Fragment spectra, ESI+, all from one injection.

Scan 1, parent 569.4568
strong (>30%): 355.2634 [C24H35O2+] 369.2790 [C25H37O2+]
medium (5-30%): 145.1017 [C11H13+] 159.1164 [C12H15+] 213.1638 [C16H21+] 227.1434 [C16H19O+] 245.1536 [C16H21O2+] 319.2436 337.2517 [C24H33O+] 370.2823
-> Best ion formula, uncertain: C37H61O4+. RT 5.9 min.
Ranked candidates for C37H64O6 [M+H-2H2O]+: 0.30 CCCCCCCCCCCCC(=O)OC1CCC2(C)C(C1)CC(O)C1C2CC(O)C2(C)C(C(C)CCC(=O)O)CCC12; 0.22 CCCCCCCCCCCC(=O)OC1CCC2(C)C(C1)CC(O)C1C2CC(O)C2(C)C(C(C)CCC(=O)OC)CCC12; 0.48 something else

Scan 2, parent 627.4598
strong (>30%): 427.2826 [C25H40NaO4+] 627.4598
medium (5-30%): 428.2853 445.2910 [C25H42NaO5+]
weak (<5%): 429.2896 446.2988
-> Tentatively CCCCCCCCCCCC(=O)OC1CCC2(C)C(C1)CC(O)C1C2CC(O)C2(C)C(C(C)CCC(=O)OC)CCC12 or a related isomer (C37H64O6, [M+Na]+). Likely class: Steroids and steroid derivatives. Another ion of the same compound would help confirm this. RT 5.9 min.

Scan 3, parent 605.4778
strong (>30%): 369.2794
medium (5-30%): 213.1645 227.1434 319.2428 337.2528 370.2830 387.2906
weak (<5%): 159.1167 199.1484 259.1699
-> Composition C37H65O6+; not identified further. Much of the strong signal is not assigned to this ion. RT 5.9 min.

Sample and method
Mass spectrometer: maXis
Material: synthetic acyl ester mixture with fatty acid C12:0
Method: LC-MS/MS, maXis Q-ToF, positive mode
Run type: standard
Data set: Synthetic mixtures of acyl esters
